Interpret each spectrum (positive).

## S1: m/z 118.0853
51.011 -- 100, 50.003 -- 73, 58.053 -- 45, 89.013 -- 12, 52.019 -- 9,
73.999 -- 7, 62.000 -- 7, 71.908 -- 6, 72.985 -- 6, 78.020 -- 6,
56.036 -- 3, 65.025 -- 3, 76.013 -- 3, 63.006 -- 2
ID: Best ion formula, uncertain: C5H12NO2+. Retention 0.8 min.

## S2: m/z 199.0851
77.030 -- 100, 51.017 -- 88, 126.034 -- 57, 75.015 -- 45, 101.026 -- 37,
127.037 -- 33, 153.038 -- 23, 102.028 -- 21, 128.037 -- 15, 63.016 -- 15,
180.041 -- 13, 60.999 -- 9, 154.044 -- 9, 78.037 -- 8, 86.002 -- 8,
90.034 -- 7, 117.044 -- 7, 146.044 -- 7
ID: The ion is C12H11N2O+. This scan alone may not settle the call. Much of the strong signal is not assigned to this ion. Retention 1.0 min.

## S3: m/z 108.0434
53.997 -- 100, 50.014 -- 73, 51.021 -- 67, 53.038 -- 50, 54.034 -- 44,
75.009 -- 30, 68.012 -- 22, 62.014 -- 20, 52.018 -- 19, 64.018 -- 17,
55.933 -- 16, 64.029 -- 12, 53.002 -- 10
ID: Likely formula C6H5NO ([M+H]+, ion C6H6NO+). Retention 0.4 min.
Fragment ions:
  53.002 = C3HO+ loss of C3H5N
  53.038 = C4H5+ loss of C2HNO
  53.997 = C2NO+ loss of C4H6
  54.034 = C3H4N+ loss of C3H2O
  64.018 = C4H2N+ loss of C2H4O
  68.012 = C3H2NO+ loss of C3H4

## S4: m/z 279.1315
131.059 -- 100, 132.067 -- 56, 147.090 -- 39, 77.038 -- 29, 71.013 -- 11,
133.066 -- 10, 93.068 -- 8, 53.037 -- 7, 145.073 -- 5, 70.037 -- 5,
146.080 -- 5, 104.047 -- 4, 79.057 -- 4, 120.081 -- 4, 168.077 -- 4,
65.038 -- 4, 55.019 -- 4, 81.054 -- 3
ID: Likely alpha-ribazole, Cc1cc2ncn(C3OC(CO)C(O)C3O)c2cc1C (C14H18N2O4, [M+H]+). Class: Nucleoside and nucleotide analogues. Retention 0.9 min.
Chance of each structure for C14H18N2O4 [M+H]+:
  alpha-ribazole, Cc1cc2ncn(C3OC(CO)C(O)C3O)c2cc1C: 0.76
  2-(5,6-dimethylbenzimidazol-1-yl)oxane-3,4,5-triol, Cc1cc2ncn(C3OCC(O)C(O)C3O)c2cc1C: 0.04
  none of these: 0.20
Fragment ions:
  53.037 = C4H5+
  71.013 = C3H3O2+
  77.038 = C6H5+ phenyl
  93.068 = C7H9+
  131.059 = C8H7N2+
  146.080 = C6H12NO3+
  147.090 = C9H11N2+ (piece *n1cnc2cc(C)c(C)cc21)

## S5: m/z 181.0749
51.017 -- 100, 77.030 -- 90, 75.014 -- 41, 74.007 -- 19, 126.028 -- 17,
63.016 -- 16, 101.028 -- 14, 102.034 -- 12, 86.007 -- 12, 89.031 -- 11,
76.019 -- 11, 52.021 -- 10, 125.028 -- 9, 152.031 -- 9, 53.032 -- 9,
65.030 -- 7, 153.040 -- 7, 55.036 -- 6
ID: The ion is C12H9N2+. This scan alone may not settle the call. Much of the strong signal is not assigned to this ion. Retention 1.0 min.

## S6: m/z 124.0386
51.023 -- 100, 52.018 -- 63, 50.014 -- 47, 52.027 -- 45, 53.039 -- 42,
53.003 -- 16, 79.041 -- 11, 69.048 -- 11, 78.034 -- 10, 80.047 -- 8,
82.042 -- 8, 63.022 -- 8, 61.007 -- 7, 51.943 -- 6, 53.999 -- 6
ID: Tentatively nicotinic acid, O=C(O)c1cccnc1 (C6H5NO2, [M+H]+). Retention 0.5 min.
Chance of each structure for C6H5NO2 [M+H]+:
  nicotinic acid, O=C(O)c1cccnc1: 0.63
  Isonicotinic acid, O=C(O)c1ccncc1: 0.08
  none of these: 0.29
Fragment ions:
  51.023 = C4H3+ loss of C2H3NO2
  52.018 = C3H2N+ loss of C3H4O2
  53.003 = C3HO+ loss of C3H5NO
  53.039 = C4H5+ loss of C2HNO2
  63.022 = C5H3+ loss of CH3NO2
  78.034 = C5H4N+ loss of CH2O2

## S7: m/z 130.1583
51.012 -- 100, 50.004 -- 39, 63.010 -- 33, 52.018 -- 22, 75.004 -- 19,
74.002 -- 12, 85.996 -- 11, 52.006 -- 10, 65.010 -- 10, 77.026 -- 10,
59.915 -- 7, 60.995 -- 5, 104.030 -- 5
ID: Best ion formula, uncertain: C8H20N+. Much of the strong signal is not assigned to this ion. Retention 1.0 min.

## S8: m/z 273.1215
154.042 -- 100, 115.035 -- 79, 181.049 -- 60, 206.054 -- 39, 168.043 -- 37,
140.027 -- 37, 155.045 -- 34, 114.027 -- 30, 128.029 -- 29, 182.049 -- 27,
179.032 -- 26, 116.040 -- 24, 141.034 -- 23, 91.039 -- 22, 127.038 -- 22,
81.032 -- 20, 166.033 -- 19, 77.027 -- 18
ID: The ion is C15H17N2O3+. This scan alone may not settle the call. Retention 1.0 min.

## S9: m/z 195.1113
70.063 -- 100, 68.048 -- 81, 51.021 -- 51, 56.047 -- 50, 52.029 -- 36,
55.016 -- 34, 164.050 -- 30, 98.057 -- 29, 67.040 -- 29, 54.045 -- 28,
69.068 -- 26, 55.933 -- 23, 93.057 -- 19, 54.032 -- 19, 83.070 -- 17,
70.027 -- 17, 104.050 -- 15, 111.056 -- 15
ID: The ion is C10H15N2O2+. This scan alone may not settle the call. Retention 0.9 min.
Fragment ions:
  51.021 = C4H3+
  54.032 = C3H4N+
  55.016 = C3H3O+
  68.048 = C4H6N+
  69.068 = C5H9+
  104.050 = C7H6N+ loss of C3H9NO2
  111.056 = C5H7N2O+ loss of C5H8O

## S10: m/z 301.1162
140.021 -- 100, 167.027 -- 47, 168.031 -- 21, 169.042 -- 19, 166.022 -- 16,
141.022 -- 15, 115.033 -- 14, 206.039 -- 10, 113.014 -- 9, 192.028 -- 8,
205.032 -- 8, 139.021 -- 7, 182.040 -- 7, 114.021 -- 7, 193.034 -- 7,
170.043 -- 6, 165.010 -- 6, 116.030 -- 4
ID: The ion is C16H17N2O4+. This scan alone may not settle the call. Retention 1.0 min.

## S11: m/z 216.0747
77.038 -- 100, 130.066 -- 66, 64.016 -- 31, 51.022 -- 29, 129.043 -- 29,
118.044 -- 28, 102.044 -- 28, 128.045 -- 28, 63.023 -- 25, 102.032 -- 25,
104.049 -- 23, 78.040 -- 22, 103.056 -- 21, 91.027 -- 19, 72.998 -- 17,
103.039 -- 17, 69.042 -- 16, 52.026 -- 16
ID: Likely formula C11H9N3O2 ([M+H]+, ion C11H10N3O2+). This scan alone may not settle the call. Retention 0.6 min.
Fragment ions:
  51.022 = C4H3+
  63.023 = C5H3+
  77.038 = C6H5+
  91.027 = C5H3N2+
  102.032 = C7H4N+
  104.049 = C7H6N+
  128.045 = C4H6N3O2+ loss of C7H4
  129.043 = C8H5N2+ loss of C3H5NO2
  130.066 = C9H8N+ loss of C2H2N2O2

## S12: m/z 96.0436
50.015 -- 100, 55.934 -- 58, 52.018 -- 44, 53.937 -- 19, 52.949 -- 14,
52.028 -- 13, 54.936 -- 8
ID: Likely formula C5H5NO ([M+H]+, ion C5H6NO+). This scan alone may not settle the call. Retention 0.5 min.
Chance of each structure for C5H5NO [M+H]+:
  3-hydroxypyridine, Oc1cccnc1: 0.30
  Pyridine-N-oxide, [O-][n+]1ccccc1: 0.03
  2-Pyridone, O=c1cccc[nH]1: 0.03
  none of these: 0.64
Fragment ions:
  52.018 = C3H2N+ loss of C2H4O

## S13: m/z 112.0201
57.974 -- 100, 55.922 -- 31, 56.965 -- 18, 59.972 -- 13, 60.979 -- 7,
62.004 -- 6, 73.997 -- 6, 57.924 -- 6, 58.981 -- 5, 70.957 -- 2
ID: Reads as inorganic or metal-containing ion. Retention 0.8 min.

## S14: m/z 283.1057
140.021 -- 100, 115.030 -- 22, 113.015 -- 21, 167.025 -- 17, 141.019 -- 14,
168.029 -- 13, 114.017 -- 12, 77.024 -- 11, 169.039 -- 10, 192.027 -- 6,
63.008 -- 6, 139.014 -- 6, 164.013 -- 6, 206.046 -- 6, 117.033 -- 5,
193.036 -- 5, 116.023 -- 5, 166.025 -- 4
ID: Likely formula C16H14N2O3 ([M+H]+, ion C16H15N2O3+). Class: Harmala alkaloids. This scan alone may not settle the call. Retention 0.9 min.
Fragment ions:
  63.008 = CH3O3+
  77.024 = C2H5O3+
  114.017 = C4H4NO3+
  139.014 = C5H3N2O3+

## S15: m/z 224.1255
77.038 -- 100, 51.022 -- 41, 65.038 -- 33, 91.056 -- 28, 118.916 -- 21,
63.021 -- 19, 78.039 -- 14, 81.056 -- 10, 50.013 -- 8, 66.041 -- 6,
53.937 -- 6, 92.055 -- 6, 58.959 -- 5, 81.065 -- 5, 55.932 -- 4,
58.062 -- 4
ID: The ion is C12H18NO3+. This scan alone may not settle the call. Retention 0.1 min.
Fragment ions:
  51.022 = C4H3+
  65.038 = C5H5+
  77.038 = C6H5+

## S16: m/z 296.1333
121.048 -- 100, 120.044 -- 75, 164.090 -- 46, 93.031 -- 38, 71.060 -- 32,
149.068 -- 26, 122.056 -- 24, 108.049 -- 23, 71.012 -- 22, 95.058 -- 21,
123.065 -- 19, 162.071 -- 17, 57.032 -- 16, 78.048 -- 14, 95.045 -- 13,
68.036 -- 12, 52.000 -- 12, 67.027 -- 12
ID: Likely N6,N6-Dimethyladenosine, CN(C)c1ncnc2c1ncn2C1OC(CO)C(O)C1O (C12H17N5O4, [M+H]+). Retention 0.7 min.
Chance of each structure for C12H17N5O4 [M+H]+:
  N6,N6-Dimethyladenosine, CN(C)c1ncnc2c1ncn2C1OC(CO)C(O)C1O: 0.74
  none of these: 0.26
Fragment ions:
  57.032 = C3H5O+
  71.012 = C3H3O2+
  71.060 = C3H7N2+
  120.044 = C7H6NO+
  121.048 = C4H9O4+

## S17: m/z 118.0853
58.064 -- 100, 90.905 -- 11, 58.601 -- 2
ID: The ion is C5H12NO2+. Class: Carboxylic acids and derivatives. Retention 0.1 min.
Fragment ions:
  58.064 = C3H8N+ loss of C2H4O2

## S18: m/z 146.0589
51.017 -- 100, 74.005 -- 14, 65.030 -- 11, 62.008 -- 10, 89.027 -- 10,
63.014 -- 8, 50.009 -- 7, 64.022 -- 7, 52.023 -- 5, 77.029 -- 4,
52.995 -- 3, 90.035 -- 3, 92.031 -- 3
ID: The ion is C9H8NO+. Much of the strong signal is not assigned to this ion. Retention 1.0 min.

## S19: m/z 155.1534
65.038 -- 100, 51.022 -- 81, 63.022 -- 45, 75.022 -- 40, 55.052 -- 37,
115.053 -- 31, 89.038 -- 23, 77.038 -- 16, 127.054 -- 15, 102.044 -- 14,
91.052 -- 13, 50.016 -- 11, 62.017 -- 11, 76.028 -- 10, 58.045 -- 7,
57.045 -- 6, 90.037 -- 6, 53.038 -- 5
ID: Best ion formula, uncertain: C9H19N2+. Retention 0.9 min.
Fragment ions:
  51.022 = C4H3+
  53.038 = C4H5+
  57.045 = C2H5N2+ loss of C7H14
  63.022 = C5H3+ loss of C4H16N2
  65.038 = C5H5+ loss of C4H14N2
  77.038 = C6H5+ loss of C3H14N2

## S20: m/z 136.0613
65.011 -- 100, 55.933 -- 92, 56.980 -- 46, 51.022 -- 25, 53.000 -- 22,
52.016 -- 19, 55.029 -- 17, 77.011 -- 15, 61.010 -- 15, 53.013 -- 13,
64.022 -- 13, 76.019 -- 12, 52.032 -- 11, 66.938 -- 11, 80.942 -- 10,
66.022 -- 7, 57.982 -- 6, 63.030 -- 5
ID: The ion is C5H6N5+. This scan alone may not settle the call. Much of the strong signal is not assigned to this ion. Retention 0.7 min.

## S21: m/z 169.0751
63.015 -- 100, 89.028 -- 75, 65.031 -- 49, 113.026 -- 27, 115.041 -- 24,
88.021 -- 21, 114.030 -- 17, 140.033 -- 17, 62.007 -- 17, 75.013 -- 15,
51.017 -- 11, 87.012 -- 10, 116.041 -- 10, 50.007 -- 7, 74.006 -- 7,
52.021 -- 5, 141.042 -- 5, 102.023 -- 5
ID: The ion is C11H9N2+. This scan alone may not settle the call. Much of the strong signal is not assigned to this ion. Retention 1.0 min.

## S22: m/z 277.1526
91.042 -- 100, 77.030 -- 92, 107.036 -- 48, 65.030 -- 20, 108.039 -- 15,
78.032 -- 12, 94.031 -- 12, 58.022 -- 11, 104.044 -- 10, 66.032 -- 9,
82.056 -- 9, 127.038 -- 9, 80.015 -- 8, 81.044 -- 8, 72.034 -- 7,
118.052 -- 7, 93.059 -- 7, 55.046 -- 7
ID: The ion is C15H21N2O3+. This scan alone may not settle the call. Retention 1.1 min.

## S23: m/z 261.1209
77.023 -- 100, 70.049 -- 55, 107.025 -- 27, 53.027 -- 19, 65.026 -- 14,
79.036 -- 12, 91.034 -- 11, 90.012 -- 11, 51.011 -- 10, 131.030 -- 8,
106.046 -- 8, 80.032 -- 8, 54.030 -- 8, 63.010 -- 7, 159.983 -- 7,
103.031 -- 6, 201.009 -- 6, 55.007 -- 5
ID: Tentatively cyclo(tyrosyl-prolyl), O=C1NC(Cc2ccc(O)cc2)C(=O)N2CCCC12 or a related isomer (C14H16N2O3, [M+H]+). This scan alone may not settle the call. Retention 1.0 min.
Chance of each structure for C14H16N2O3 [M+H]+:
  cyclo(tyrosyl-prolyl), O=C1NC(Cc2ccc(O)cc2)C(=O)N2CCCC12: 0.67
  none of these: 0.33
Fragment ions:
  77.023 = C2H5O3+
  107.025 = C5H3N2O+

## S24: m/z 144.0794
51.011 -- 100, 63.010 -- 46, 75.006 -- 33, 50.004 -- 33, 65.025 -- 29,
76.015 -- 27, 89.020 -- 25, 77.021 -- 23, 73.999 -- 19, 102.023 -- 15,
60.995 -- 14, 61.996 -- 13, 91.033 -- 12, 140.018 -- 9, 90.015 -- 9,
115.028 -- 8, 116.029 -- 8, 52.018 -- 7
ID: The ion is C10H10N+. This scan alone may not settle the call. Much of the strong signal is not assigned to this ion. Retention 0.8 min.

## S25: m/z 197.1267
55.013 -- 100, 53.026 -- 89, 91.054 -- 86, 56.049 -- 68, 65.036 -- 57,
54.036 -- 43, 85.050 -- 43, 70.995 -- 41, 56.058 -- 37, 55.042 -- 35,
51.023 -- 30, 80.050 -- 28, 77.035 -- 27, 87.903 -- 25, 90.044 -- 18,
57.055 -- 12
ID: Likely formula C10H16N2O2 ([M+H]+, ion C10H17N2O2+). This scan alone may not settle the call. Retention 0.9 min.
Fragment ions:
  51.023 = C4H3+
  56.049 = C3H6N+
  80.050 = C5H6N+
  91.054 = C7H7+

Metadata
Organism or sample type: Antarctic bacteria
Acquired on: Agilent QTOF
This injection: treatment: lipopolysaccharide (LPS); medium: IMA
Study: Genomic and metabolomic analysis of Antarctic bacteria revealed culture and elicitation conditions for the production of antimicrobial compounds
